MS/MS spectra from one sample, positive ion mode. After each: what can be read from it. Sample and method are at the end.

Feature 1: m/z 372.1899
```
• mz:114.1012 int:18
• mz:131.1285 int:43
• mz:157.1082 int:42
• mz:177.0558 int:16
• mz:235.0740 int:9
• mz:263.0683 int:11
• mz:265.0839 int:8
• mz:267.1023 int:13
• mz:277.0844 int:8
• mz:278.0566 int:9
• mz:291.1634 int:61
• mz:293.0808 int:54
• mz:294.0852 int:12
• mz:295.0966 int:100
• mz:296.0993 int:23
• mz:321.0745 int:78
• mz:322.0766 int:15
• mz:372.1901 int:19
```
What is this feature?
Fragments with one fitting formula: 157.1082 C6H13N4O+, 131.1285 C5H15N4+. No confident formula. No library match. Retention time: 2.9 min.

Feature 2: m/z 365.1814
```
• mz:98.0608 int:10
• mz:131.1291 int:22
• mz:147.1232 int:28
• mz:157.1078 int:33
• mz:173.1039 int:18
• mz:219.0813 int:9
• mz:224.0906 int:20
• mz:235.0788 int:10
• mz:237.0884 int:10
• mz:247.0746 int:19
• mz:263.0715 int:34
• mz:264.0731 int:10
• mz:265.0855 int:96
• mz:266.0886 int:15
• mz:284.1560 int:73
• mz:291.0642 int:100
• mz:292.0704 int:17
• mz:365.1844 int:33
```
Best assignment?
Fragments with one fitting formula: 157.1078 C6H13N4O+, 147.1232 C5H15N4O+, 131.1291 C5H15N4+. No confident formula. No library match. Retention time: 3.0 min.

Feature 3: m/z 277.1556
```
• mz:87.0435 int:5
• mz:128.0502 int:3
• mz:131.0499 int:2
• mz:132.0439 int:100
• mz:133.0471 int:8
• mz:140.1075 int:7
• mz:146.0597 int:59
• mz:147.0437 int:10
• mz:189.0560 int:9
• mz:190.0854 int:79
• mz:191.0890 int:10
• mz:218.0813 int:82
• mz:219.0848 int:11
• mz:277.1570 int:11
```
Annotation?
Best ion formula, uncertain: C15H21N2O3+. Estimated probability 0.81. Retention time: 1.4 min.
Peak formulas, by exact mass: 277.1570 C15H21N2O3+ precursor; 218.0813 C12H12NO3+ loss of C3H9N; 190.0854 C11H12NO2+ loss of C4H9NO; 147.0437 C9H7O2+ loss of C6H14N2O; 146.0597 C9H8NO+ loss of C6H13NO2; 140.1075 C8H14NO+ loss of C7H7NO2; 132.0439 C8H6NO+ loss of C7H15NO2; 87.0435 C4H7O2+ loss of C11H14N2O
Chance of each structure for C15H21N2O3 [M]+: 0.13 C[N+](C)(C)CCOC(=O)CC1C(=O)Nc2ccccc21 (in silico); 0.87 none of these

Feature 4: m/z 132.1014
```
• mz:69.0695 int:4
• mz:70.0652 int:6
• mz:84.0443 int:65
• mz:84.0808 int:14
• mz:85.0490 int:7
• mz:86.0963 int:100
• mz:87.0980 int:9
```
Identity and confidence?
[M+H]+ of C6H13NO2; a weak lead is Leucine, CC(C)CC(N)C(=O)O or something close to it. Likely class: Carboxylic acids and derivatives. Estimated probability 0.62. Retention time: 0.3 min.
Peak formulas, by exact mass: 86.0963 C5H12N+ loss of CH2O2; 84.0808 C5H10N+ loss of CH4O2; 84.0443 C4H6NO+ loss of C2H8O; 70.0652 C4H8N+ loss of C2H6O2; 69.0695 C5H9+ loss of CH5NO2
Chance of each structure for C6H13NO2 [M+H]+: 0.62 Leucine, CC(C)CC(N)C(=O)O; 0.05 Isoleucine, CCC(C)C(N)C(=O)O; 0.33 none of these

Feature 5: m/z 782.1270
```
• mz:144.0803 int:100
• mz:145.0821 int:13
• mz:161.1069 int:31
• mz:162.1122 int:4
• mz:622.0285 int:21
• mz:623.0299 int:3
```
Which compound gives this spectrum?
Fragments with one fitting formula: 161.1069 C10H13N2+, 144.0803 C10H10N+. No confident formula. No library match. Retention time: 1.3 min.

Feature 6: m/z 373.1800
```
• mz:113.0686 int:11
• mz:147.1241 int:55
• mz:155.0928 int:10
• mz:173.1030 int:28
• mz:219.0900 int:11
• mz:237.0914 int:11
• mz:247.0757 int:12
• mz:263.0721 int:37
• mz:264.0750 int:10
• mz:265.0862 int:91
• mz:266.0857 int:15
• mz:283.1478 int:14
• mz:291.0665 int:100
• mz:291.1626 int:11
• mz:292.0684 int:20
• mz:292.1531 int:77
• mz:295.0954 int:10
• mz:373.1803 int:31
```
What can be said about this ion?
Fragments with one fitting formula: 173.1030 C6H13N4O2+, 147.1241 C5H15N4O+. No confident formula. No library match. Retention time: 2.9 min.

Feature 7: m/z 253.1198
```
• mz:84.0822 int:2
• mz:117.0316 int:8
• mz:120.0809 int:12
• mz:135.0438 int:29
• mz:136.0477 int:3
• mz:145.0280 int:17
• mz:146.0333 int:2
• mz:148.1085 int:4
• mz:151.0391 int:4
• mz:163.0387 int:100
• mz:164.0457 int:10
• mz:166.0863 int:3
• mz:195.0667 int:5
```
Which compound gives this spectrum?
Likely Ser-phe, NC(CO)C(=O)NC(Cc1ccccc1)C(=O)O or a close isomer (C12H16N2O4, [M+H]+). Likely class: Carboxylic acids and derivatives. Estimated probability 0.78. Retention time: 0.8 min.
Peak formulas, by exact mass: 163.0387 C9H7O3+ loss of C3H10N2O; 151.0391 C8H7O3+ loss of C4H10N2O; 145.0280 C9H5O2+ loss of C3H12N2O2; 135.0438 C8H7O2+ loss of C4H10N2O2; 120.0809 C8H10N+ loss of C4H7NO4
Chance of each structure for C12H16N2O4 [M+H]+: 0.42 Ser-phe, NC(CO)C(=O)NC(Cc1ccccc1)C(=O)O; 0.58 none of these

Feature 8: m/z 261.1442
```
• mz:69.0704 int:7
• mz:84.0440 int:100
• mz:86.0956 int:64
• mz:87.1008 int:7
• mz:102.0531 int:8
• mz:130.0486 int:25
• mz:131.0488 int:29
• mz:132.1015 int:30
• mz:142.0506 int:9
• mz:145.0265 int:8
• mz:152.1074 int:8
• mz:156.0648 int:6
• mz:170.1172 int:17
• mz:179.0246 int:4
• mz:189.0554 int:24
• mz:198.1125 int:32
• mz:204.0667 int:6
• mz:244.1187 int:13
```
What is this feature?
Likely gamma-Glutamylleucine, CC(C)CC(NC(=O)CCC(N)C(=O)O)C(=O)O or a close isomer (C11H20N2O5, [M+H]+). Likely class: Carboxylic acids and derivatives. Estimated probability 0.88. Retention time: 0.9 min.
Peak formulas, by exact mass: 198.1125 C10H16NO3+ loss of CH5NO2; 170.1172 C9H16NO2+ loss of C2H5NO3; 156.0648 C7H10NO3+ loss of C4H11NO2; 152.1074 C9H14NO+ loss of C2H7NO4; 132.1015 C6H14NO2+ loss of C5H7NO3; 131.0488 C9H7O+ loss of C2H14N2O4; 130.0486 C5H8NO3+ loss of C6H13NO2; 86.0956 C5H12N+ loss of C6H9NO5; 84.0440 C4H6NO+ loss of C7H15NO4; 69.0704 C5H9+ loss of C6H12N2O5
Chance of each structure for C11H20N2O5 [M+H]+: 0.46 gamma-Glutamylleucine, CC(C)CC(NC(=O)CCC(N)C(=O)O)C(=O)O; 0.05 gamma-Glu-Ile, CCC(C)C(NC(=O)CCC(N)C(=O)O)C(=O)O; 0.04 CC(C)CC(NC(CCC(N)=O)C(=O)O)C(=O)O; 0.03 Glu-Leu, CC(C)CC(NC(=O)C(N)CCC(=O)O)C(=O)O; 0.42 none of these

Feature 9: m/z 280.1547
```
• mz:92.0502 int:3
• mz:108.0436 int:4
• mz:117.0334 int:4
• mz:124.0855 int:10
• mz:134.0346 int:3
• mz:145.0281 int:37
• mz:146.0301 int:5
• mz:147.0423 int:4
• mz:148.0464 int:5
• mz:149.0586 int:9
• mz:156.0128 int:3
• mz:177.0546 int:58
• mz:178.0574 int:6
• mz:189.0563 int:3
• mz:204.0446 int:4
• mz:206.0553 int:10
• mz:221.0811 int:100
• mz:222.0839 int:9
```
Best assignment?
Likely Feruloylcholine, COc1cc(C=CC(=O)OCC[N+](C)(C)C)ccc1O (C15H22NO4, [M]+). Likely class: Cinnamic acids and derivatives. Estimated probability 0.76. Retention time: 2.9 min.
Peak formulas, by exact mass: 221.0811 C12H13O4+ (piece *CCOC(=O)C=Cc1ccc(O)c(OC)c1); 177.0546 C10H9O3+ feruloyl acylium; 149.0586 C9H9O2+ (piece *C=Cc1ccc(O)c(OC)c1); 145.0281 C9H5O2+ loss of C6H17NO2; 108.0436 C6H6NO+ loss of C9H16O3
Chance of each structure for C15H22NO4 [M]+: 0.76 Feruloylcholine, COc1cc(C=CC(=O)OCC[N+](C)(C)C)ccc1O; 0.05 COc1ccc(C=CC(=O)OCC[N+](C)(C)C)cc1O; 0.19 none of these

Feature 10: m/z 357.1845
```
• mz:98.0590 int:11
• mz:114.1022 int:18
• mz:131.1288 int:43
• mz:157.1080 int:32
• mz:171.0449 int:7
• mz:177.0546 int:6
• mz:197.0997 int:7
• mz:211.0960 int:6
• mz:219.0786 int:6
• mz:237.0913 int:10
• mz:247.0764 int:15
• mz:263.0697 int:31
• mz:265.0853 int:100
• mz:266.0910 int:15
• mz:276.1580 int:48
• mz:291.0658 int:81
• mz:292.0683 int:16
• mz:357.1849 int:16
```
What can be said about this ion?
Fragments with one fitting formula: 157.1080 C6H13N4O+, 131.1288 C5H15N4+, 114.1022 C5H12N3+. No confident formula. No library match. Retention time: 3.1 min.

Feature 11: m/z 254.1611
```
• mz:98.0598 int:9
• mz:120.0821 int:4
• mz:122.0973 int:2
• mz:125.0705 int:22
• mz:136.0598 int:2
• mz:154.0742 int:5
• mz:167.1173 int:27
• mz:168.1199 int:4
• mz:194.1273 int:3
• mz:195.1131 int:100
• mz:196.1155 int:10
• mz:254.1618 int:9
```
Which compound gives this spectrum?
[M+H]+ of C11H19N5O2; a weak lead is Verpacamide A, NC(N)=NCCCC1NC(=O)C2CCCN2C1=O or something close to it. Likely class: Carboxylic acids and derivatives. Estimated probability 0.68. Retention time: 0.4 min.
Peak formulas, by exact mass: 254.1618 C11H20N5O2+ precursor; 195.1131 C10H15N2O2+ loss of CH5N3; 167.1173 C9H15N2O+ loss of C2H5N3O; 125.0705 C6H9N2O+ loss of C5H11N3O; 98.0598 C5H8NO+ loss of C6H12N4O
Chance of each structure for C11H19N5O2 [M+H]+: 0.68 Verpacamide A, NC(N)=NCCCC1NC(=O)C2CCCN2C1=O; 0.32 none of these

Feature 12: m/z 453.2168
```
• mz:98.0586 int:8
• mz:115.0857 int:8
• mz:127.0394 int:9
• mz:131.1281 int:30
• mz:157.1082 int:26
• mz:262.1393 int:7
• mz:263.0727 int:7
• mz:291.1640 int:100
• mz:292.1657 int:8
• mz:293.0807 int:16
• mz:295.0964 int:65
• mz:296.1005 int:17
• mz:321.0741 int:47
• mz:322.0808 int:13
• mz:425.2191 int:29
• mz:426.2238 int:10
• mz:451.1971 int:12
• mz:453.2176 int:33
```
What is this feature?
Neutral losses: C6H10O5 to 291.1640. Fragments with one fitting formula: 157.1082 C6H13N4O+, 115.0857 C5H11N2O+. No confident formula. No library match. Retention time: 3.2 min.

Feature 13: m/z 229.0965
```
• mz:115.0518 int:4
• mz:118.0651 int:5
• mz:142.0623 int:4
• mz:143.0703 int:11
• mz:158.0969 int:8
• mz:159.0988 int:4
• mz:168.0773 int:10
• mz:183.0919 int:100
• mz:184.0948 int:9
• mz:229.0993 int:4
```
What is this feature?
[M+H]+ of C13H12N2O2; best candidate, uncertain: CC1=NC(C(=O)O)Cc2c1[nH]c1ccccc21. This scan alone may not settle the call. Estimated probability 0.53. Retention time: 2.8 min.
Peak formulas, by exact mass: 183.0919 C12H11N2+ loss of CH2O2; 158.0969 C11H12N+ loss of C2HNO2; 118.0651 C8H8N+ loss of C5H5NO2
Chance of each structure for C13H12N2O2 [M+H]+: 0.53 CC1=NC(C(=O)O)Cc2c1[nH]c1ccccc21; 0.47 none of these

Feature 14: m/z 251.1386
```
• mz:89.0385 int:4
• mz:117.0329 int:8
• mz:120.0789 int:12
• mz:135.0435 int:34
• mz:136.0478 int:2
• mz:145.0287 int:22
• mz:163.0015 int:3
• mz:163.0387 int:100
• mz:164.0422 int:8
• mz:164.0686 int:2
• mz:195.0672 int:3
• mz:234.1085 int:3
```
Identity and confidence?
Likely Caffeoyl putrescin, NCCCCNC(=O)C=Cc1ccc(O)c(O)c1 (C13H18N2O3, [M+H]+). Likely class: Cinnamic acids and derivatives. Estimated probability 0.88. Retention time: 0.8 min.
Peak formulas, by exact mass: 163.0387 C9H7O3+ caffeoyl acylium; 135.0435 C8H7O2+ (piece *C=Cc1ccc(O)c(O)c1); 117.0329 C8H5O+ loss of C5H14N2O2
Chance of each structure for C13H18N2O3 [M+H]+: 0.88 Caffeoyl putrescin, NCCCCNC(=O)C=Cc1ccc(O)c(O)c1; 0.12 none of these

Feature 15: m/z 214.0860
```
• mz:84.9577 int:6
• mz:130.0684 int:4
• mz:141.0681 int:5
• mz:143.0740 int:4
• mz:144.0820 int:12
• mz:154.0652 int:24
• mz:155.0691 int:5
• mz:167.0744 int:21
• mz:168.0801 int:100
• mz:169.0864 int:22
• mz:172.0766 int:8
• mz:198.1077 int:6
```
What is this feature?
Neutral losses: CH2O2 to 168.0801, C2H4O2 to 154.0652. Candidate ion formulas, none certain: C13H12NO2+, score 0.87. Top candidate: [M+H]+ of C13H11NO2. If C13H12NO2+: fragment formulas: 168.0801 C12H10N+, 154.0652 C11H8N+. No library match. Retention time: 1.8 min.

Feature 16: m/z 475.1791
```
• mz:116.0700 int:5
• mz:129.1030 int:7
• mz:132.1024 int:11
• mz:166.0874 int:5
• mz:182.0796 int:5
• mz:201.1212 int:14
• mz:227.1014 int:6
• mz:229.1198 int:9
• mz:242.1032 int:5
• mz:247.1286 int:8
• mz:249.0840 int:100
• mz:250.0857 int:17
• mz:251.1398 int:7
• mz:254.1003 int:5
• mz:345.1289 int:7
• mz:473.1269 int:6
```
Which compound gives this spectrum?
Best ion formula, uncertain: C20H28N4NaO8+. Estimated probability 0.77. Retention time: 0.6 min.
Peak formulas, by exact mass: 251.1398 C16H20NaO+; 249.0840 C10H14N2NaO4+; 247.1286 C10H19N2O5+; 229.1198 C13H18NaO2+; 227.1014 C10H15N2O4+; 201.1212 C7H18N2NaO3+; 132.1024 C6H14NO2+; 116.0700 C5H10NO2+

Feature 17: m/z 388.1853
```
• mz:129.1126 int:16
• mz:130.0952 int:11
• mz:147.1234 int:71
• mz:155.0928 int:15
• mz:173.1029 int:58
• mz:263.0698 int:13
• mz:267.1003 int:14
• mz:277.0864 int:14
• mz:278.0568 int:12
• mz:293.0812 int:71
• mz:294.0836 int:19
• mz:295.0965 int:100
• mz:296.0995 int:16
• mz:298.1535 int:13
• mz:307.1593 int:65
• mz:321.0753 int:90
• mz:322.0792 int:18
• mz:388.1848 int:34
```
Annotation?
Fragments with one fitting formula: 173.1029 C6H13N4O2+, 147.1234 C5H15N4O+, 129.1126 C5H13N4+. No confident formula. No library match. Retention time: 2.8 min.

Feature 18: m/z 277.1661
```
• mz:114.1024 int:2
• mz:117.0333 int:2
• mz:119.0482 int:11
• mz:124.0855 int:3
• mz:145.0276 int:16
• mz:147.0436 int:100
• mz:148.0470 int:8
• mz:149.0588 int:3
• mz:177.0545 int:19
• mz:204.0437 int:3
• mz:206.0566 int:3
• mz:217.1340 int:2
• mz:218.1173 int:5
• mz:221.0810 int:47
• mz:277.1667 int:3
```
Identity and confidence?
[M+H]+ of C14H20N4O2; best candidate, uncertain: Coumaroyl agmatine, NC(N)=NCCCCNC(=O)C=Cc1ccc(O)cc1. Likely class: Cinnamic acids and derivatives. Estimated probability 0.67. Retention time: 2.9 min.
Peak formulas, by exact mass: 277.1667 C14H21N4O2+ precursor; 218.1173 C13H16NO2+ loss of CH5N3; 147.0436 C9H7O2+ loss of C5H14N4; 145.0276 C9H5O2+ loss of C5H16N4; 119.0482 C8H7O+ loss of C6H14N4O
Chance of each structure for C14H20N4O2 [M+H]+: 0.67 Coumaroyl agmatine, NC(N)=NCCCCNC(=O)C=Cc1ccc(O)cc1; 0.33 none of these

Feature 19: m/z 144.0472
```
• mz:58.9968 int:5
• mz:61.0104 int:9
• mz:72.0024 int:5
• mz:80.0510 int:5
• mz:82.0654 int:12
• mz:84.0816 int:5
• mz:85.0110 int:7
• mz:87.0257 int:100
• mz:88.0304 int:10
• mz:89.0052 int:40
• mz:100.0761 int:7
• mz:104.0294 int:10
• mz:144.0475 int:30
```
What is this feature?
Likely formula C6H9NOS ([M+H]+, ion C6H10NOS+). Estimated probability 0.84. Retention time: 0.4 min.
Peak formulas, by exact mass: 144.0475 C6H10NOS+ precursor; 100.0761 C5H10NO+ loss of CS; 89.0052 C3H5OS+ loss of C3H5N; 87.0257 C4H7S+ loss of C2H3NO; 85.0110 C4H5S+ loss of C2H5NO; 82.0654 C5H8N+ loss of CH2OS; 61.0104 C2H5S+ loss of C4H5NO

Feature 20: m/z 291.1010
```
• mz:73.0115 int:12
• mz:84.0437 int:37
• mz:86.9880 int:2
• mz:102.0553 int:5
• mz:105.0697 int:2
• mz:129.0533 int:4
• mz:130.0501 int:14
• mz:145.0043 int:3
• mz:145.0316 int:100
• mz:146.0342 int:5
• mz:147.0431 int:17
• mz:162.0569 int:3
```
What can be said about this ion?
[M+H]+ of C11H18N2O5S; best candidate, uncertain: Glutamyl-S-allylcysteine, C=CCSCC(NC(=O)CCC(N)C(=O)O)C(=O)O. Likely class: Carboxylic acids and derivatives. Estimated probability 0.66. Retention time: 0.7 min.
Peak formulas, by exact mass: 147.0431 C9H7O2+ loss of C2H12N2O3S; 145.0316 C6H9O2S+ loss of C5H10N2O3; 130.0501 C5H8NO3+ loss of C6H11NO2S; 102.0553 C4H8NO2+ loss of C7H11NO3S; 84.0437 C4H6NO+
Chance of each structure for C11H18N2O5S [M+H]+: 0.66 Glutamyl-S-allylcysteine, C=CCSCC(NC(=O)CCC(N)C(=O)O)C(=O)O; 0.34 none of these

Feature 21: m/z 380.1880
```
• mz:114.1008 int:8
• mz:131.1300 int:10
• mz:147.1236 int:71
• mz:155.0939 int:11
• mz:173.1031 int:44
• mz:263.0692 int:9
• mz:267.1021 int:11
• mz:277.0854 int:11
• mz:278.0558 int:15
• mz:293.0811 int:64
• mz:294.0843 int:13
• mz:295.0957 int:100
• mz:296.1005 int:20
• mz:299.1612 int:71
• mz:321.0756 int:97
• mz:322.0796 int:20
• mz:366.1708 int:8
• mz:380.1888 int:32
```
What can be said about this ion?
Fragments with one fitting formula: 173.1031 C6H13N4O2+, 147.1236 C5H15N4O+. No confident formula. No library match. Retention time: 3.1 min.

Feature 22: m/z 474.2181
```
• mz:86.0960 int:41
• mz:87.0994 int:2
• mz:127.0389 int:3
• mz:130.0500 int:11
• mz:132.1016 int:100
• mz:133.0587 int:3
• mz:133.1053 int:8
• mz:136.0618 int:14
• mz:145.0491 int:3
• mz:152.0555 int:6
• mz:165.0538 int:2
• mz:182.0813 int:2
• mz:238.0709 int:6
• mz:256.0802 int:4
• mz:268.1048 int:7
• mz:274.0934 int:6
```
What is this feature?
Fragments with one fitting formula: 132.1016 C6H14NO2+, 130.0500 C5H8NO3+, 86.0960 C5H12N+. No confident formula. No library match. Retention time: 0.4 min.

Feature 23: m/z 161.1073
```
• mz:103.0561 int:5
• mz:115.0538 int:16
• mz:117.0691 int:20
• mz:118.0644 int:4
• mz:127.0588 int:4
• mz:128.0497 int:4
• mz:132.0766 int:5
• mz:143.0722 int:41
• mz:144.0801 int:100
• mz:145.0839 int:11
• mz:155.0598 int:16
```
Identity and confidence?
Likely Tryptamine, NCCc1c[nH]c2ccccc12 (C10H12N2, [M+H]+). Likely class: Indoles and derivatives. Estimated probability 0.83. Retention time: 1.2 min.
Peak formulas, by exact mass: 144.0801 C10H10N+ loss of NH3; 143.0722 C10H9N+•; 118.0644 C8H8N+ loss of C2H5N; 117.0691 C9H9+ loss of CH4N2; 115.0538 C9H7+ loss of CH6N2
Chance of each structure for C10H12N2 [M+H]+: 0.83 Tryptamine, NCCc1c[nH]c2ccccc12; 0.17 none of these

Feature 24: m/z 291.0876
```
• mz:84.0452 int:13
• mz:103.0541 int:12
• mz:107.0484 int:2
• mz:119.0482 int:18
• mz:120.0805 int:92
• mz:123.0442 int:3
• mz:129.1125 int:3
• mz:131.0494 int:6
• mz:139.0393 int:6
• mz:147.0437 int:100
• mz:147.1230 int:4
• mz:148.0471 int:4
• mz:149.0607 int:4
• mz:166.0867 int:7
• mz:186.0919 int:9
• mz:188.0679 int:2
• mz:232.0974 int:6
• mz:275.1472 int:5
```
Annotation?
Fragments with one fitting formula: 120.0805 C8H10N+, 103.0541 C8H7+. No confident formula. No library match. Retention time: 1.5 min.

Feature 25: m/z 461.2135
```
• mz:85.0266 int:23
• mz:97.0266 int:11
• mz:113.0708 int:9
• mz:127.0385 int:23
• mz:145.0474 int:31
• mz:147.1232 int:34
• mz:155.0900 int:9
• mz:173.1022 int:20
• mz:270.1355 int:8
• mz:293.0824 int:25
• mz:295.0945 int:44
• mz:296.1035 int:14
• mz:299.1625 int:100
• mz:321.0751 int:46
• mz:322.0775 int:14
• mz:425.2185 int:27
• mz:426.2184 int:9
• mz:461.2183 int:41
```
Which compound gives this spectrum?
Fragments with one fitting formula: 173.1022 C6H13N4O2+, 147.1232 C5H15N4O+, 127.0385 C6H7O3+, 113.0708 C5H9N2O+. No confident formula. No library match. Retention time: 3.1 min.

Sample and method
Source given for the study: food metagenome
Mass spectrometer: maXis
Preparation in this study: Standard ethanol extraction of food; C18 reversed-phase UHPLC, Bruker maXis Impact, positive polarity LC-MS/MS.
Sample metadata: extract: ethanol; food item: bell pepper stuffing; method: C18 RP-UHPLC, positive polarity, maXis Impact; material: food
Dataset: GFOP - Food - Plate9 complex
Tags: Global FoodOmics, GFOP, food, complex, metabolome, microbiome
MassIVE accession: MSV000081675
